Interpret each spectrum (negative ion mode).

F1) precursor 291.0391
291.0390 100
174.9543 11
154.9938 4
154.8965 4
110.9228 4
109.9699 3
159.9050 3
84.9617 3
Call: Likely inorganic or metal-containing ion. Eluted at 413 s. Energy setting: 25.

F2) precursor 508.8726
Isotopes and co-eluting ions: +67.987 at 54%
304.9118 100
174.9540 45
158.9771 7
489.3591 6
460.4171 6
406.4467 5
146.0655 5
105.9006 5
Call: Likely inorganic or metal-containing ion. Eluted at 420 s. Energy setting: 25.

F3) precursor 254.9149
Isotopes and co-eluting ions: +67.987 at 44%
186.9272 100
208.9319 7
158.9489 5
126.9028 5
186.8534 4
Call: Likely inorganic or metal-containing ion. Eluted at 422 s. Energy setting: 25.

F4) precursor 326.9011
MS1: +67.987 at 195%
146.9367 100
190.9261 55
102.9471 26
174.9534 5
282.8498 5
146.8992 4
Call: Likely inorganic or metal-containing ion. Eluted at 409 s. Energy setting: 25.

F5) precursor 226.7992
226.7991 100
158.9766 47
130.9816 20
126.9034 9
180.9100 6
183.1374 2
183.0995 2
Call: Likely inorganic or metal-containing ion. Eluted at 410 s. Energy setting: 25.

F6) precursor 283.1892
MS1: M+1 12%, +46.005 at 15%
283.1891 100 precursor
265.1790 21 C16H25O3-
236.9280 11
221.1880 10
239.1993 8 C15H27O2-
126.9037 6
239.1635 5 C14H23O3-
105.0367 5
Call: A weak lead: FA 16:2;O2, C16H28O4, [M-H]-. Eluted at 411 s. Energy setting: 25.

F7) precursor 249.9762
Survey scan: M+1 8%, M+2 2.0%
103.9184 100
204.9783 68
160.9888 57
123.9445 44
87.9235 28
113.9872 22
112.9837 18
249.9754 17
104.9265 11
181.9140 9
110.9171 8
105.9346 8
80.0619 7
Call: Likely inorganic or metal-containing ion. Eluted at 409 s. Energy setting: 25.

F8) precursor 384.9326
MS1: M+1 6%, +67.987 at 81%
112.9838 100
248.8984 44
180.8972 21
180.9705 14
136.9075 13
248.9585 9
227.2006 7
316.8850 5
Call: Likely inorganic or metal-containing ion. Eluted at 420 s. Energy setting: 25.

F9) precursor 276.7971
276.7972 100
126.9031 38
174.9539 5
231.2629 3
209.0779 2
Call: Likely inorganic or metal-containing ion. This scan alone may not settle the call. Eluted at 421 s. Energy setting: 25.

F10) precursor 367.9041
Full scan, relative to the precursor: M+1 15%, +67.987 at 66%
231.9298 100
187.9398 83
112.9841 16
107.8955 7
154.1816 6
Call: Likely inorganic or metal-containing ion. Eluted at 418 s. Energy setting: 25.

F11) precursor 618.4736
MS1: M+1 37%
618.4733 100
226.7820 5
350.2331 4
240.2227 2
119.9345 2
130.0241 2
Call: Ion formula probably C34H68NO6S-. This scan alone may not settle the call. Eluted at 418 s. Energy setting: 25.

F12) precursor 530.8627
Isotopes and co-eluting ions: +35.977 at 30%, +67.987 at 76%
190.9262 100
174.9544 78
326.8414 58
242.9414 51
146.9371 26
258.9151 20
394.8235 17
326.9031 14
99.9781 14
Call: Likely inorganic or metal-containing ion. Eluted at 422 s. Energy setting: 25.

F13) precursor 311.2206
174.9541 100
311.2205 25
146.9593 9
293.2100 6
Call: Ion formula probably C18H31O4-. Some main peaks are unassigned, so the spectrum may be mixed. The spectrum may be mixed. Eluted at 408 s. Energy setting: 25.

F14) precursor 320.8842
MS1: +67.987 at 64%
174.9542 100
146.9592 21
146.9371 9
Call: Likely inorganic or metal-containing ion. Eluted at 417 s. Energy setting: 25.

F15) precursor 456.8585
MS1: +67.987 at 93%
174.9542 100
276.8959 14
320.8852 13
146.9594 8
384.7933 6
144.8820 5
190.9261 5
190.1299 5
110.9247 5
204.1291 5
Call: Likely inorganic or metal-containing ion. Eluted at 409 s. Energy setting: 25.

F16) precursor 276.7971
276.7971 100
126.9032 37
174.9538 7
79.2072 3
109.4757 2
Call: Likely inorganic or metal-containing ion. This scan alone may not settle the call. Eluted at 414 s. Energy setting: 25.

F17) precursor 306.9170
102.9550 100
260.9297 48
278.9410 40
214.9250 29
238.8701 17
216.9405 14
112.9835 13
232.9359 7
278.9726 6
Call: Likely inorganic or metal-containing ion. The spectrum may be mixed. Eluted at 417 s. Energy setting: 25.

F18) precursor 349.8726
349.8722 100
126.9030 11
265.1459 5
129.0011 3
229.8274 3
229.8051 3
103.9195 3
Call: Likely inorganic or metal-containing ion. Eluted at 413 s. Energy setting: 25.

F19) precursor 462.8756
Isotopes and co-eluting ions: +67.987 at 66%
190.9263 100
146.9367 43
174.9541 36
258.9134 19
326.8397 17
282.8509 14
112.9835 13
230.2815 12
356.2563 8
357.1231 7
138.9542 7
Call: Likely inorganic or metal-containing ion. Eluted at 415 s. Energy setting: 25.

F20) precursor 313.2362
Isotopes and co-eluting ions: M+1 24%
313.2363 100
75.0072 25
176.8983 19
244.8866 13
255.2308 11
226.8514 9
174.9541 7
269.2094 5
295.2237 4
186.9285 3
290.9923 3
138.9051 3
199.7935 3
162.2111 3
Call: Ion formula probably C18H33O4-. Eluted at 413 s. Energy setting: 25.

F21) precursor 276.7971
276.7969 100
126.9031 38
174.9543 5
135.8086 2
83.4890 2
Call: Likely inorganic or metal-containing ion. This scan alone may not settle the call. Eluted at 406 s. Energy setting: 25.

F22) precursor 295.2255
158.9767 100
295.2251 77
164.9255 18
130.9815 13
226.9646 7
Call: Likely inorganic or metal-containing ion. The spectrum may be mixed. Eluted at 412 s. Energy setting: 25.

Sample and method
Sample origin: Mus musculus
Mass spectrometer: Thermo Q Exactive Plus Orbitrap
Study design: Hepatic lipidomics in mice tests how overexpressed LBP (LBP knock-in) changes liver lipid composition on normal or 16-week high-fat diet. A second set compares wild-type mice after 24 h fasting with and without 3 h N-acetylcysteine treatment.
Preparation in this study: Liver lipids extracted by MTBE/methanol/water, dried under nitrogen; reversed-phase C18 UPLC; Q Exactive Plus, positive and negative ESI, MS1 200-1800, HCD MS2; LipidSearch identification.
Treatment: normal diet
Time: 16 weeks
Genotype: LBP overexpression knock-in (LBP KI/KI)
Material: liver
Method: negative mode, reversed phase C18
Dataset: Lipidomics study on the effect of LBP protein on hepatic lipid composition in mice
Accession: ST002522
